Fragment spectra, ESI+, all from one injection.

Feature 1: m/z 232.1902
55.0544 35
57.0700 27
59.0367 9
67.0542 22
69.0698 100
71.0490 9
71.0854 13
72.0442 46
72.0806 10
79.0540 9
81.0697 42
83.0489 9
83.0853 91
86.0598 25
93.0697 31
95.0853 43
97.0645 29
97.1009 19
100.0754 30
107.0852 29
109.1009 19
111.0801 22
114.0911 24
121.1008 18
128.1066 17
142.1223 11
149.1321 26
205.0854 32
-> C12H26NO3+; most likely C12H25NO3 as [M+H]+. No structure assigned. (p = 0.80). Elutes at 4.6 min.
Annotated peaks: 55.0544 C4H7+; 57.0700 C4H9+; 67.0542 C5H7+; 69.0698 C5H9+; 71.0490 C4H7O+; 71.0854 C5H11+; 72.0442 C3H6NO+; 72.0806 C4H10N+; 79.0540 C6H7+; 81.0697 C6H9+; 83.0489 C5H7O+; 83.0853 C6H11+; 86.0598 C4H8NO+; 93.0697 C7H9+; 95.0853 C7H11+; 97.0645 C6H9O+; 97.1009 C7H13+; 100.0754 C5H10NO+; 107.0852 C8H11+; 109.1009 C8H13+; 111.0801 C7H11O+; 114.0911 C6H12NO+; 128.1066 C7H14NO+; 142.1223 C8H16NO+ (C4H10O2 lost); 149.1321 C11H17+ (CH9NO3 lost)

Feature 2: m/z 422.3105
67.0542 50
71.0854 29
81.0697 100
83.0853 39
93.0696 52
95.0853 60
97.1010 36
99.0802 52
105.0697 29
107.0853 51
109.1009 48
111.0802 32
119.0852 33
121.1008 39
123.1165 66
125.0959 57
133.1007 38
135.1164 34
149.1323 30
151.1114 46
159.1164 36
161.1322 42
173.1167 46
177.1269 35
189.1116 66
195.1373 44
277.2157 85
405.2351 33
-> Probably MG 18:1;O3, C21H40O7, as [M+NH4]+. (p = 0.81). Elutes at 4.6 min.
Annotated peaks: 67.0542 C5H7+; 71.0854 C5H11+; 81.0697 C6H9+; 83.0853 C6H11+; 93.0696 C7H9+; 95.0853 C7H11+; 97.1010 C7H13+; 99.0802 C6H11O+; 105.0697 C8H9+; 107.0853 C8H11+; 109.1009 C8H13+; 111.0802 C7H11O+; 119.0852 C9H11+; 123.1165 C9H15+; 125.0959 C8H13O+; 133.1007 C10H13+; 135.1164 C10H15+; 149.1323 C11H17+; 151.1114 C10H15O+; 159.1164 C12H15+; 161.1322 C12H17+; 173.1167 C9H17O3+; 177.1269 C12H17O+; 189.1116 C9H17O4+; 195.1373 C12H19O2+; 277.2157 C18H29O2+

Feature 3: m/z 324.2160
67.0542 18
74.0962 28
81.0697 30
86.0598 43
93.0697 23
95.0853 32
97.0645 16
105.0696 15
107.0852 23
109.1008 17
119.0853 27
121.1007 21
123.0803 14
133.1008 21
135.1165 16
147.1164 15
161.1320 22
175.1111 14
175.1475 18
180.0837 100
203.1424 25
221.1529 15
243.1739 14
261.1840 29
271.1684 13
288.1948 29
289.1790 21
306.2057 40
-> The ion is C18H30NO4+. (p = 0.99). Elutes at 4.7 min.
Annotated peaks: 67.0542 C5H7+; 74.0962 C4H12N+; 81.0697 C6H9+; 86.0598 C4H8NO+; 93.0697 C7H9+; 95.0853 C7H11+; 97.0645 C6H9O+; 105.0696 C8H9+; 107.0852 C8H11+; 109.1008 C8H13+; 119.0853 C9H11+; 123.0803 C8H11O+; 133.1008 C10H13+; 135.1165 C10H15+; 147.1164 C11H15+; 161.1320 C12H17+; 175.1111 C12H15O+; 175.1475 C13H19+; 203.1424 C14H19O+; 221.1529 C14H21O2+; 243.1739 C17H23O+ (CH7NO3 lost); 261.1840 C17H25O2+ (CH5NO2 lost); 271.1684 C18H23O2+ (2 H2O + NH3 lost); 288.1948 C18H26NO2+ (2 H2O lost); 289.1790 C18H25O3+ (H2O + NH3 lost); 306.2057 C18H28NO3+ (H2O lost)

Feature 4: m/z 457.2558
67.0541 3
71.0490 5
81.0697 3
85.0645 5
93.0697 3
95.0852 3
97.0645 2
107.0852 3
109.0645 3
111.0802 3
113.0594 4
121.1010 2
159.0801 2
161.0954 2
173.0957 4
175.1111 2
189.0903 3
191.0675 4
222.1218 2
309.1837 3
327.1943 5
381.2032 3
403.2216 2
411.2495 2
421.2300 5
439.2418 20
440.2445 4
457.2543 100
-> C25H38NaO6+; most likely C25H38O6 as [M+Na]+. No structure assigned. This scan alone may not settle the call. (p = 0.78). Elutes at 4.6 min.
Annotated peaks: 67.0541 C5H7+; 71.0490 C4H7O+; 81.0697 C6H9+; 85.0645 C5H9O+; 93.0697 C7H9+; 95.0852 C7H11+; 97.0645 C6H9O+; 107.0852 C8H11+; 109.0645 C7H9O+; 111.0802 C7H11O+; 113.0594 C6H9O2+; 159.0801 C11H11O+; 161.0954 C11H13O+; 173.0957 C12H13O+; 175.1111 C12H15O+; 189.0903 C12H13O2+; 191.0675 C9H12NaO3+; 327.1943 C21H27O3+; 381.2032 C22H30NaO4+ (C3H8O2 lost); 411.2495 C24H36NaO4+ (CH2O2 lost); 457.2543 precursor

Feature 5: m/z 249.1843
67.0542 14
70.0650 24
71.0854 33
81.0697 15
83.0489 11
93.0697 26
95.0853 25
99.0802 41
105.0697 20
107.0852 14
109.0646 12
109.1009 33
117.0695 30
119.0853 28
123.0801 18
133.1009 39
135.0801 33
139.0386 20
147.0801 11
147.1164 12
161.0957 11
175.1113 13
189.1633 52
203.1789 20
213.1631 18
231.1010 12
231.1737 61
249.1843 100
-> Losses from the precursor: H2O to 231.1737, 2 H2O to 213.1631, CH2O2 to 203.1789, C2H4O2 to 189.1633. By mass alone: 147.1164 C11H15+, 135.0801 C9H11O+, 133.1009 C10H13+, 123.0801 C8H11O+, 119.0853 C9H11+, 117.0695 C9H9+, 109.1009 C8H13+, 109.0646 C7H9O+, 107.0852 C8H11+, 105.0697 C8H9+, 99.0802 C6H11O+, 95.0853 C7H11+, 93.0697 C7H9+, 83.0489 C5H7O+, 81.0697 C6H9+, 71.0854 C5H11+, 70.0650 C4H8N+, 67.0542 C5H7+. No confident formula. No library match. Elutes at 4.6 min.

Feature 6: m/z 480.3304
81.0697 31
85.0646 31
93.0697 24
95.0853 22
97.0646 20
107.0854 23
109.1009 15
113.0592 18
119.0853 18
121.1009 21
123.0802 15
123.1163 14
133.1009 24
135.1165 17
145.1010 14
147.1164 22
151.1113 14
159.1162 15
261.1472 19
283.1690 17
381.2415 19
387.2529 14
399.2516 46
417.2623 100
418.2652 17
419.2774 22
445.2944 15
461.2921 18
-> C27H46NO6+; most likely C27H42O6 as [M+NH4]+. No structure assigned. (p = 0.84). Elutes at 4.7 min.
Annotated peaks: 81.0697 C6H9+; 85.0646 C5H9O+; 93.0697 C7H9+; 95.0853 C7H11+; 97.0646 C6H9O+; 107.0854 C8H11+; 109.1009 C8H13+; 113.0592 C6H9O2+; 119.0853 C9H11+; 123.0802 C8H11O+; 123.1163 C9H15+; 133.1009 C10H13+; 135.1165 C10H15+; 145.1010 C11H13+; 147.1164 C11H15+; 151.1113 C10H15O+; 159.1162 C12H15+; 261.1472 C16H21O3+; 381.2415 C25H33O3+ (C2H13NO3 lost); 387.2529 C24H35O4+ (C3H11NO2 lost); 399.2516 C25H35O4+ (C2H11NO2 lost); 417.2623 C25H37O5+ (C2H9NO lost); 419.2774 C25H39O5+ (C2H7NO lost); 445.2944 C27H41O5+ (H2O + NH3 lost)

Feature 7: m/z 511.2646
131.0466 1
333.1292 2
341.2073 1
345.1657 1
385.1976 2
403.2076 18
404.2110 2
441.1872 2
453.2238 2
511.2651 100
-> C28H40NaO7+; most likely C28H40O7 as [M+Na]+. No structure assigned. (p = 0.83). Elutes at 4.6 min.
Annotated peaks: 131.0466 C7H8NaO+; 333.1292 C16H22NaO6+; 341.2073 C20H30NaO3+; 345.1657 C18H26NaO5+; 385.1976 C21H30NaO5+; 403.2076 C21H32NaO6+; 441.1872 C23H30NaO7+ (C5H10 lost); 453.2238 C25H34NaO6+ (C3H6O lost); 511.2651 precursor

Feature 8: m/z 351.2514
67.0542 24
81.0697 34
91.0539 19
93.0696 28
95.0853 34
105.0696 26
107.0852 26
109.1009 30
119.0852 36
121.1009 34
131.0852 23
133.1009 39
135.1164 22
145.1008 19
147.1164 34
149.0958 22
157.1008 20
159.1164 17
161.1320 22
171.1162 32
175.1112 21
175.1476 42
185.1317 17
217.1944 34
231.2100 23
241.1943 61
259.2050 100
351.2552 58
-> Probably MG 18:4, C21H34O4, as [M+H]+. (p = 0.70). Elutes at 4.6 min.
Annotated peaks: 67.0542 C5H7+; 81.0697 C6H9+; 91.0539 C7H7+; 93.0696 C7H9+; 95.0853 C7H11+; 105.0696 C8H9+; 107.0852 C8H11+; 109.1009 C8H13+; 119.0852 C9H11+; 131.0852 C10H11+; 133.1009 C10H13+; 135.1164 C10H15+; 145.1008 C11H13+; 147.1164 C11H15+; 149.0958 C10H13O+; 157.1008 C12H13+; 159.1164 C12H15+; 161.1320 C12H17+; 171.1162 C13H15+; 175.1112 C12H15O+; 175.1476 C13H19+; 185.1317 C14H17+; 217.1944 C16H25+; 231.2100 C17H27+; 241.1943 C18H25+; 259.2050 C18H27O+ (C3H8O3 lost); 351.2552 precursor

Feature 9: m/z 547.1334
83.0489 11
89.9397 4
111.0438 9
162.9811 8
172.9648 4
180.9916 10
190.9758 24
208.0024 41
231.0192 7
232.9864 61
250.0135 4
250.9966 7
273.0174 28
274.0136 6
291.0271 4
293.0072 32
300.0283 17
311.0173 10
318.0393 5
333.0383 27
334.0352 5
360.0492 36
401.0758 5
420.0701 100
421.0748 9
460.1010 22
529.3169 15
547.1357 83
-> By mass alone: 111.0438 C6H7O2+, 83.0489 C5H7O+. No confident formula. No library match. Elutes at 4.6 min.

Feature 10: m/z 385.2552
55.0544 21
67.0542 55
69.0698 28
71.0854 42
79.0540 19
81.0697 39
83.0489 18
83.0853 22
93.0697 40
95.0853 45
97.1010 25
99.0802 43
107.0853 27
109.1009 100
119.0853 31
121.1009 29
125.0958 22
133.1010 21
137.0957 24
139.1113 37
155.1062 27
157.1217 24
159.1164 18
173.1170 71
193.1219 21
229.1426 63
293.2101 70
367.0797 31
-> Tentatively the lipid MG 18:3;O2 (C21H36O6, [M+H]+). (p = 0.61). Elutes at 4.6 min.
Annotated peaks: 55.0544 C4H7+; 67.0542 C5H7+; 69.0698 C5H9+; 71.0854 C5H11+; 79.0540 C6H7+; 81.0697 C6H9+; 83.0489 C5H7O+; 83.0853 C6H11+; 93.0697 C7H9+; 95.0853 C7H11+; 97.1010 C7H13+; 99.0802 C6H11O+; 107.0853 C8H11+; 109.1009 C8H13+; 119.0853 C9H11+; 125.0958 C8H13O+; 133.1010 C10H13+; 137.0957 C9H13O+; 139.1113 C9H15O+; 155.1062 C9H15O2+; 157.1217 C9H17O2+; 159.1164 C12H15+; 173.1170 C9H17O3+; 193.1219 C12H17O2+; 229.1426 C12H21O4+; 293.2101 C18H29O3+ (C3H8O3 lost)

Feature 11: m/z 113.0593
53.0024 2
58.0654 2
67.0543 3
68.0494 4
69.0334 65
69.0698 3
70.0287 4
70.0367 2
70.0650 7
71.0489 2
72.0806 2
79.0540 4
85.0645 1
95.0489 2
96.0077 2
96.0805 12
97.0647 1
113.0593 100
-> By mass alone: 79.0540 C6H7+, 70.0287 C3H4NO+, 69.0334 C4H5O+, 68.0494 C4H6N+. No confident formula. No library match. Elutes at 4.7 min.

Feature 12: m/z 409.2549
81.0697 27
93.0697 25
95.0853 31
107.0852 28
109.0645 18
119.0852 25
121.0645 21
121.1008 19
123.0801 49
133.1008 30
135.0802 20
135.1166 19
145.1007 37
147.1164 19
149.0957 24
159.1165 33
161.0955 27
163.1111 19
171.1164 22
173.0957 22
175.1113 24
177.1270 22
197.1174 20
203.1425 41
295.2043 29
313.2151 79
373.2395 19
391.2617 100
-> By mass alone: 171.1164 C13H15+, 163.1111 C11H15O+, 159.1165 C12H15+, 149.0957 C10H13O+, 147.1164 C11H15+, 145.1007 C11H13+, 135.1166 C10H15+, 135.0802 C9H11O+, 133.1008 C10H13+, 123.0801 C8H11O+, 121.0645 C8H9O+, 119.0852 C9H11+, 109.0645 C7H9O+, 107.0852 C8H11+, 95.0853 C7H11+, 93.0697 C7H9+, 81.0697 C6H9+. No confident formula. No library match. Elutes at 4.6 min.

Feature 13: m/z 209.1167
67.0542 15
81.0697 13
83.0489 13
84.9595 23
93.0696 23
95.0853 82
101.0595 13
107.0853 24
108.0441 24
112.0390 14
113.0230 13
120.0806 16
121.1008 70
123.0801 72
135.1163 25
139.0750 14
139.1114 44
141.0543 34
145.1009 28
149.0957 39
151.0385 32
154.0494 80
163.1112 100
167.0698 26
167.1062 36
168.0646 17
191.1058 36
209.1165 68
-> Losses from the precursor: H2O to 191.1058, C2H2O to 167.1062, CH2O2 to 163.1112, C2H4O2 to 149.0957. By mass alone: 163.1112 C11H15O+, 149.0957 C10H13O+, 145.1009 C11H13+, 141.0543 C7H9O3+, 139.1114 C9H15O+, 135.1163 C10H15+, 123.0801 C8H11O+, 113.0230 C5H5O3+, 107.0853 C8H11+, 101.0595 C5H9O2+, 95.0853 C7H11+, 93.0696 C7H9+, 83.0489 C5H7O+, 81.0697 C6H9+, 67.0542 C5H7+. No confident formula. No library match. Elutes at 4.7 min.

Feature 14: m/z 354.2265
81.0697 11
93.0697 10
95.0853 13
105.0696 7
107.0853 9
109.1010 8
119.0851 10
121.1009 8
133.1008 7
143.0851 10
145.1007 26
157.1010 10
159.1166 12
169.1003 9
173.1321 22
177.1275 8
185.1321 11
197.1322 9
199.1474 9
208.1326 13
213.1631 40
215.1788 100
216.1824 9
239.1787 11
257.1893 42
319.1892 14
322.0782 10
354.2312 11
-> Best ion formula, uncertain: C19H32NO5+. (p = 0.83). Elutes at 4.6 min.
Annotated peaks: 81.0697 C6H9+; 93.0697 C7H9+; 95.0853 C7H11+; 105.0696 C8H9+; 107.0853 C8H11+; 109.1010 C8H13+; 119.0851 C9H11+; 133.1008 C10H13+; 143.0851 C11H11+; 145.1007 C11H13+; 157.1010 C12H13+; 159.1166 C12H15+; 169.1003 C13H13+; 173.1321 C13H17+; 177.1275 C12H17O+; 185.1321 C14H17+; 208.1326 C12H18NO2+; 213.1631 C16H21+; 215.1788 C16H23+; 239.1787 C18H23+; 257.1893 C18H25O+ (CH7NO4 lost); 319.1892 C19H27O4+ (H2O + NH3 lost)

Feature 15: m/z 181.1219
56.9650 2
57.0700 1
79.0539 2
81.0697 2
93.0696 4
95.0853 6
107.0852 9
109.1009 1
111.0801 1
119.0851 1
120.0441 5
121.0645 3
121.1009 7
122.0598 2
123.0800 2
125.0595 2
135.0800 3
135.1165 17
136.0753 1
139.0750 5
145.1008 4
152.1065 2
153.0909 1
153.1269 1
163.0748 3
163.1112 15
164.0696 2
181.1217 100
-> Likely Dihydroactinidiolide, CC1(C)CCCC2(C)OC(=O)C=C12 (C11H16O2, [M+H]+). Likely class: Benzofurans. (p = 0.81). Elutes at 4.6 min.
Candidates for C11H16O2 [M+H]+, with the chance of each: Dihydroactinidiolide, CC1(C)CCCC2(C)OC(=O)C=C12, p=0.81; not listed, p=0.19
Annotated peaks: 57.0700 C4H9+; 79.0539 C6H7+; 81.0697 C6H9+; 93.0696 C7H9+ (C4H8O2 lost); 95.0853 C7H11+ (C4H6O2 lost); 107.0852 C8H11+ (C3H6O2 lost); 109.1009 C8H13+ (C3H4O2 lost); 111.0801 C7H11O+ (C4H6O lost); 119.0851 C9H11+ (C2H6O2 lost); 121.0645 C8H9O+ (C3H8O lost); 123.0800 C8H11O+ (C3H6O lost); 125.0595 C7H9O2+ (C4H8 lost); 135.0800 C9H11O+ (C2H6O lost); 135.1165 C10H15+ (CH2O2 lost); 139.0750 C8H11O2+ (C3H6 lost); 145.1008 C11H13+ (2 H2O lost); 153.0909 C9H13O2+ (C2H4 lost); 153.1269 C10H17O+ (CO lost); 163.1112 C11H15O+ (H2O lost); 181.1217 precursor

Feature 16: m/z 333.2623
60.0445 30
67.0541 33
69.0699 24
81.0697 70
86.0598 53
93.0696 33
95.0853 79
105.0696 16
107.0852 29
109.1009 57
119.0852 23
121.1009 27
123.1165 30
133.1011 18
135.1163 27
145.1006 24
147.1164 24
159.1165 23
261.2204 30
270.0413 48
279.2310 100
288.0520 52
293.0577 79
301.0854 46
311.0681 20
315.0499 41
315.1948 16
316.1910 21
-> Best ion formula, uncertain: C18H37O5+. This scan alone may not settle the call. (p = 0.90). Elutes at 4.6 min.
Candidates for C18H36O5 [M+H]+, with the chance of each: Isophloionolic acid, O=C(O)CCCCCCCC(O)C(O)CCCCCCCCO, p=0.16; 9,10,13-trihydroxystearic acid, CCCCCC(O)CCC(O)C(O)CCCCCCCC(=O)O, p=0.03; not listed, p=0.81
Annotated peaks: 67.0541 C5H7+; 69.0699 C5H9+; 81.0697 C6H9+; 93.0696 C7H9+; 95.0853 C7H11+; 105.0696 C8H9+; 107.0852 C8H11+; 109.1009 C8H13+; 119.0852 C9H11+; 123.1165 C9H15+; 133.1011 C10H13+; 135.1163 C10H15+; 145.1006 C11H13+; 147.1164 C11H15+; 159.1165 C12H15+; 261.2204 C18H29O+ (H8O4 lost); 279.2310 C18H31O2+ (3 H2O lost)

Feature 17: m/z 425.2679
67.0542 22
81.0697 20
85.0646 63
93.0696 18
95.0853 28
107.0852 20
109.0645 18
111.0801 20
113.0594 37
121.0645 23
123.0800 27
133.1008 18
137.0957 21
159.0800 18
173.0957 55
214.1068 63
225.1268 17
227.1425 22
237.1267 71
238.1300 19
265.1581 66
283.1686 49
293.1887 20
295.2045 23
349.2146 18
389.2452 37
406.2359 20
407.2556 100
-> Best ion formula, uncertain: C27H37O4+. This scan alone may not settle the call. (p = 0.80). Elutes at 4.6 min.
Annotated peaks: 67.0542 C5H7+; 81.0697 C6H9+; 85.0646 C5H9O+; 93.0696 C7H9+; 95.0853 C7H11+; 107.0852 C8H11+; 109.0645 C7H9O+; 111.0801 C7H11O+; 113.0594 C6H9O2+; 121.0645 C8H9O+; 123.0800 C8H11O+; 133.1008 C10H13+; 137.0957 C9H13O+; 159.0800 C11H11O+; 173.0957 C12H13O+; 225.1268 C16H17O+; 227.1425 C16H19O+; 237.1267 C17H17O+; 265.1581 C19H21O+; 283.1686 C19H23O2+; 293.1887 C21H25O+; 295.2045 C21H27O+; 349.2146 C24H29O2+ (C3H8O2 lost); 389.2452 C27H33O2+ (2 H2O lost); 407.2556 C27H35O3+ (H2O lost)

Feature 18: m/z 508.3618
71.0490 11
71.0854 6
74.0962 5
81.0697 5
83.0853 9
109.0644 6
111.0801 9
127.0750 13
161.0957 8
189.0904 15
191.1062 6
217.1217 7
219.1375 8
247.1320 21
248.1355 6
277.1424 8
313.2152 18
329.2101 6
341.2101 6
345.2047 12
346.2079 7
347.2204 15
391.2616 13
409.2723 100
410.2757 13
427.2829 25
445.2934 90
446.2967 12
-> C29H50NO6+; most likely C29H46O6 as [M+NH4]+. No structure assigned. (p = 0.78). Elutes at 4.7 min.
Annotated peaks: 71.0490 C4H7O+; 71.0854 C5H11+; 81.0697 C6H9+; 83.0853 C6H11+; 109.0644 C7H9O+; 111.0801 C7H11O+; 127.0750 C7H11O2+; 161.0957 C11H13O+; 189.0904 C12H13O2+; 191.1062 C12H15O2+; 217.1217 C14H17O2+; 219.1375 C14H19O2+; 247.1320 C15H19O3+; 277.1424 C16H21O4+; 347.2204 C21H31O4+; 391.2616 C27H35O2+; 409.2723 C27H37O3+ (C2H13NO3 lost); 427.2829 C27H39O4+ (C2H11NO2 lost); 445.2934 C27H41O5+ (C2H9NO lost)

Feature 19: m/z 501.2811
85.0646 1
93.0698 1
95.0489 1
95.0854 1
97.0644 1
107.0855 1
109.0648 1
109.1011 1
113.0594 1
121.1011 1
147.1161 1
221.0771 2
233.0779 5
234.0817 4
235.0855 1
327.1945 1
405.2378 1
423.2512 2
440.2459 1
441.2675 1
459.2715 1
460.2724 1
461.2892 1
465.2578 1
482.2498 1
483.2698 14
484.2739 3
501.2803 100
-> Best ion formula, uncertain: C27H42NaO7+. (p = 0.89). Elutes at 4.7 min.
Annotated peaks: 85.0646 C5H9O+; 93.0698 C7H9+; 95.0489 C6H7O+; 95.0854 C7H11+; 97.0644 C6H9O+; 107.0855 C8H11+; 109.0648 C7H9O+; 109.1011 C8H13+; 113.0594 C6H9O2+; 147.1161 C11H15+; 221.0771 C10H14NaO4+; 233.0779 C11H14NaO4+; 327.1945 C21H27O3+; 423.2512 C27H35O4+ (H7NaO3 lost); 459.2715 C25H40NaO6+ (C2H2O lost); 461.2892 C27H41O6+ (HNaO lost); 483.2698 C27H40NaO6+ (H2O lost); 501.2803 precursor

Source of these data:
Source: Alternaria
Mass spectrometer: Q Exactive
Extract: ethyl acetate
Method: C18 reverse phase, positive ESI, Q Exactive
Material: fungal culture extract
Time: 3 weeks
Data set: Chemical and Genetic Fungal Diversity
